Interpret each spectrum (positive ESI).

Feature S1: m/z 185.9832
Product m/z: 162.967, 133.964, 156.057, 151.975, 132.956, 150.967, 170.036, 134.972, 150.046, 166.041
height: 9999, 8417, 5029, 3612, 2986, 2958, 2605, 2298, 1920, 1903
Likely inorganic or metal-containing ion. Confidence 0.80. RT = 473 s

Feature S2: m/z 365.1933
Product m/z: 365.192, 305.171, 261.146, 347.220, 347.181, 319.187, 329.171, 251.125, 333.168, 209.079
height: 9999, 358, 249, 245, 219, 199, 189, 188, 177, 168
ion: C18H30NaO6+ precursor, C16H26NaO4+ loss of C2H4O2, C14H22NaO3+ loss of C4H8O3, -, C18H28NaO5+ loss of H2O, C17H28NaO4+ loss of CH2O2, -, C12H20NaO4+ loss of C6H10O2, -, -
The ion is C18H30NaO6+. This scan alone may not settle the call. Confidence 0.92. RT = 479 s

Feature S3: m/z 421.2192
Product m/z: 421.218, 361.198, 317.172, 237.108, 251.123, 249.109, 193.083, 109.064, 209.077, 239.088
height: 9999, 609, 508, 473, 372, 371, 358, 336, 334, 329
ion: C21H34NaO7+ precursor, C19H30NaO5+ loss of C2H4O2, C17H26NaO4+ loss of C4H8O3, -, -, C12H18NaO4+ loss of C9H16O3, C9H14NaO3+, C7H9O+, C9H14NaO4+, C10H16NaO5+ loss of C11H18O2
Tentative composition C21H34NaO7+. Confidence 0.84. RT = 499 s

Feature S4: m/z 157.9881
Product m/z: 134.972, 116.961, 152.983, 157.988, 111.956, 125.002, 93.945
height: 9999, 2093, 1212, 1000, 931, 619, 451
Likely inorganic or metal-containing ion. Confidence 0.80. RT = 495 s

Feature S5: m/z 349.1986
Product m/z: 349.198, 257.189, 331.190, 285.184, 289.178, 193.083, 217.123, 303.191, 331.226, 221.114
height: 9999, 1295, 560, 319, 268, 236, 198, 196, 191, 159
ion: C18H30NaO5+ precursor, C18H25O+ loss of H5NaO4, -, -, C18H25O3+ loss of H5NaO2, C9H14NaO3+ loss of C9H16O2, -, -, -, C11H18NaO3+ loss of C7H12O2
Tentative composition C18H30NaO5+. This scan alone may not settle the call. Confidence 0.86. RT = 503 s

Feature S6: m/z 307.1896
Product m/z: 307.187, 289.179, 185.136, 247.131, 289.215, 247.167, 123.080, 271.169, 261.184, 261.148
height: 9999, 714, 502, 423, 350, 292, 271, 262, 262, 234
Neutral losses: H2O to 289.179, 2 H2O to 271.169, CH2O2 to 261.184, C2H4O2 to 247.167. Fragments with one fitting formula: 123.080 C8H11O+. RT = 482 s

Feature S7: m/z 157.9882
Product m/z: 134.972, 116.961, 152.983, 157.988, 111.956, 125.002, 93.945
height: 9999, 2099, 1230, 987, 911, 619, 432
Likely inorganic or metal-containing ion. Confidence 0.80. RT = 497 s

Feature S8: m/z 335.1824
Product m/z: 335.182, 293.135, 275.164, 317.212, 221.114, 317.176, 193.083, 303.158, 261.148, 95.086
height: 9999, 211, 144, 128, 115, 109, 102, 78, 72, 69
ion: C17H28NaO5+ precursor, C14H22NaO5+ loss of C3H6, C17H23O3+ loss of H5NaO2, -, C11H18NaO3+ loss of C6H10O2, -, C9H14NaO3+ loss of C8H14O2, -, C16H21O3+ loss of CH7NaO2, C7H11+
Tentative composition C17H28NaO5+. Confidence 0.72. RT = 467 s

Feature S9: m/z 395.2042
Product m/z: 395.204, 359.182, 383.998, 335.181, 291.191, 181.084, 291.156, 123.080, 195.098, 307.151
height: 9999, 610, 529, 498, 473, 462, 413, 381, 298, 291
Neutral losses: 2 H2O to 359.182. Fragments with one fitting formula: 123.080 C8H11O+. RT = 505 s

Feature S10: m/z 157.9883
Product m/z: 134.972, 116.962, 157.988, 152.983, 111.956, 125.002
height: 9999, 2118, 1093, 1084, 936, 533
Likely inorganic or metal-containing ion. Confidence 0.80. RT = 509 s

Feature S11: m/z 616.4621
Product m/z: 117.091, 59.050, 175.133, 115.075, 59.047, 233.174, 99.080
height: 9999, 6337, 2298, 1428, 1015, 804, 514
ion: C6H13O2+, C3H7O+, C9H19O3+, C6H11O2+, -, C12H25O4+, C6H11O+
[M+NH4]+ of C30H62O11; best candidate, uncertain: PPG (10), CC(O)COC(C)COC(C)COC(C)COC(C)COC(C)COC(C)COC(C)COC(C)COC(C)CO. Class: Organooxygen compounds. Confidence 0.65. RT = 502 s.
Ranked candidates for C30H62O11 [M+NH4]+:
  PPG (10), CC(O)COC(C)COC(C)COC(C)COC(C)COC(C)COC(C)COC(C)COC(C)COC(C)CO: 0.65
  CC(O)COC(C)COC(C)COC(C)COC(C)COCC(C)OCC(C)OCC(C)OCC(C)OCC(C)O: 0.07
  none of these: 0.28

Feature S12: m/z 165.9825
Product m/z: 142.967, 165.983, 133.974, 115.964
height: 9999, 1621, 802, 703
Likely inorganic or metal-containing ion. Confidence 0.80. RT = 475 s

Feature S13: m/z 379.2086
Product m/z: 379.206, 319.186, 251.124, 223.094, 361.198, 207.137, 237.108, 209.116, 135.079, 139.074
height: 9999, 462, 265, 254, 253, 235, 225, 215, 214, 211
ion: C19H32NaO6+ precursor, C17H28NaO4+ loss of C2H4O2, C12H20NaO4+ loss of C7H12O2, C10H16NaO4+ loss of C9H16O2, C19H30NaO5+ loss of H2O, C13H19O2+ loss of C6H13NaO4, C11H18NaO4+ loss of C8H14O2, C12H17O3+ loss of C7H15NaO3, C9H11O+, C8H11O2+
Tentative composition C19H32NaO6+. Confidence 0.63. RT = 489 s

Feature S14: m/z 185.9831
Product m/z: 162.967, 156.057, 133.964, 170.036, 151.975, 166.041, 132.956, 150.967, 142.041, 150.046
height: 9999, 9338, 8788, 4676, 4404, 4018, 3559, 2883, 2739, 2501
Likely inorganic or metal-containing ion. Confidence 0.80. RT = 511 s

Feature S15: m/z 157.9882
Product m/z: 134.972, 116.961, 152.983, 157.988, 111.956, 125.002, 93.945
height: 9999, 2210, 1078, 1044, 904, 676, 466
Likely inorganic or metal-containing ion. Confidence 0.80. RT = 482 s

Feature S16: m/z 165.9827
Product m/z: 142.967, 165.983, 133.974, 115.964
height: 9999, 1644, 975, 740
Likely inorganic or metal-containing ion. Confidence 0.80. RT = 507 s

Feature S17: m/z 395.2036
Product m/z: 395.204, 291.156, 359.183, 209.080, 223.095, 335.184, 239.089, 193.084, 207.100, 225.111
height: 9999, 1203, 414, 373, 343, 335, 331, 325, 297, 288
ion: C19H32NaO7+ precursor, C15H24NaO4+ loss of C4H8O3, -, C11H13O4+ loss of C8H19NaO3, C10H16NaO4+ loss of C9H16O3, C19H27O5+ loss of H5NaO2, C10H16NaO5+ loss of C9H16O2, -, -, C12H17O4+ loss of C7H15NaO3
Tentative composition C19H32NaO7+. Confidence 0.56. RT = 481 s

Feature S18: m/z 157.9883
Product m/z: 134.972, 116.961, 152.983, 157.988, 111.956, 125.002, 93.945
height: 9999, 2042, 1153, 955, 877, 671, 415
Likely inorganic or metal-containing ion. Confidence 0.80. RT = 485 s

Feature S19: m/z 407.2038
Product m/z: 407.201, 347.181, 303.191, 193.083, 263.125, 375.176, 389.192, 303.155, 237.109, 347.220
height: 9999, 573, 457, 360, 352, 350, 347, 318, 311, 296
Candidate ion formulas, none certain: C20H32NaO7+ (52% of fragment height). Neutral losses: H2O to 389.192, C2H4O2 to 347.181. RT = 491 s

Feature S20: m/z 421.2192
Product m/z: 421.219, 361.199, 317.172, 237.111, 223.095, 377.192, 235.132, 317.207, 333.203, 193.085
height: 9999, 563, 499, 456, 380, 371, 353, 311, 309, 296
ion: C21H34NaO7+ precursor, C21H29O5+ loss of H5NaO2, C17H26NaO4+ loss of C4H8O3, C13H17O4+ loss of C8H17NaO3, -, C19H30NaO6+ loss of C2H4O, C14H19O3+ loss of C7H15NaO4, C18H30NaO3+ loss of C3H4O4, C18H30NaO4+ loss of C3H4O3, C11H13O3+
Tentative composition C21H34NaO7+. Confidence 0.63. RT = 484 s

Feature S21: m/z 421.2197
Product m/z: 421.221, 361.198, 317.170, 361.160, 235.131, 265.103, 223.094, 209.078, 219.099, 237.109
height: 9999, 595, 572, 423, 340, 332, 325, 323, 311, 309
ion: C21H34NaO7+ precursor, C19H30NaO5+ loss of C2H4O2, -, -, C12H20NaO3+ loss of C9H14O4, C12H18NaO5+ loss of C9H16O2, C10H16NaO4+ loss of C11H18O3, C9H14NaO4+, C11H16NaO3+, C11H18NaO4+ loss of C10H16O3
Tentative composition C21H34NaO7+. This scan alone may not settle the call. Confidence 0.82. RT = 471 s

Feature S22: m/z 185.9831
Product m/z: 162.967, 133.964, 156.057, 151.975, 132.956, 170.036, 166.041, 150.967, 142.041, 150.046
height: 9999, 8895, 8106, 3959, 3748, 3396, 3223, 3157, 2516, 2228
Likely inorganic or metal-containing ion. Confidence 0.80. RT = 497 s

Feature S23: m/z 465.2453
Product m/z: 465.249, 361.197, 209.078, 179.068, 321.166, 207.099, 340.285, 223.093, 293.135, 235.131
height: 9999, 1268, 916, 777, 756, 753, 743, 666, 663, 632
No confident match or formula. RT = 510 s

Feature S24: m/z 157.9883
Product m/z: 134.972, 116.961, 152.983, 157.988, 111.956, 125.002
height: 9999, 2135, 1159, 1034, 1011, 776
Likely inorganic or metal-containing ion. Confidence 0.80. RT = 470 s

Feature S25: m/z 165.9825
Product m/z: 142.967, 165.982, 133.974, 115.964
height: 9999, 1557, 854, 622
Likely inorganic or metal-containing ion. Confidence 0.80. RT = 496 s

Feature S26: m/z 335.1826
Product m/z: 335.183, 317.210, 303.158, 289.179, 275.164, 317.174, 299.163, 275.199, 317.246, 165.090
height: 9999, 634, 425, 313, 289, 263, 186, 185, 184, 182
ion: C17H28NaO5+ precursor, -, -, -, C17H23O3+ loss of H5NaO2, -, -, -, -, C10H13O2+ loss of C7H15NaO3
Tentative composition C17H28NaO5+. This scan alone may not settle the call. Confidence 0.69. RT = 498 s

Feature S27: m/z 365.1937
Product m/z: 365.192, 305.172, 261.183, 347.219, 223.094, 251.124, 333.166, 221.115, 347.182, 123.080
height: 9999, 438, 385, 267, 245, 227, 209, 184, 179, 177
ion: C18H30NaO6+ precursor, C16H26NaO4+ loss of C2H4O2, C15H26NaO2+ loss of C3H4O4, -, C10H16NaO4+ loss of C8H14O2, C12H20NaO4+ loss of C6H10O2, C17H26NaO5+ loss of CH4O, C11H18NaO3+ loss of C7H12O3, C18H28NaO5+ loss of H2O, C8H11O+
Tentative composition C18H30NaO6+. This scan alone may not settle the call. Confidence 0.78. RT = 492 s

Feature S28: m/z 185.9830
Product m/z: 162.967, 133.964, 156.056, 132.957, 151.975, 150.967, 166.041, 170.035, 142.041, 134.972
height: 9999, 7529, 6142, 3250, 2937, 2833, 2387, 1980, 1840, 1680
Likely inorganic or metal-containing ion. Confidence 0.80. RT = 487 s

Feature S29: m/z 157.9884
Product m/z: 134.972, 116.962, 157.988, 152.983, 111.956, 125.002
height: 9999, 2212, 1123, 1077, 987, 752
Likely inorganic or metal-containing ion. Confidence 0.80. RT = 471 s

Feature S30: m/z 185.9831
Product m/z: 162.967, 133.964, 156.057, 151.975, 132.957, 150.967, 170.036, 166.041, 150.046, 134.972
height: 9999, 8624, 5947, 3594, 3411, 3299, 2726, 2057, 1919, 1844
Likely inorganic or metal-containing ion. Confidence 0.80. RT = 468 s

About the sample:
Source given for the study: environmental samples
Acquired on: LTQ Orbitrap Elite
Sample: material: sea spray aerosol on filter
Project: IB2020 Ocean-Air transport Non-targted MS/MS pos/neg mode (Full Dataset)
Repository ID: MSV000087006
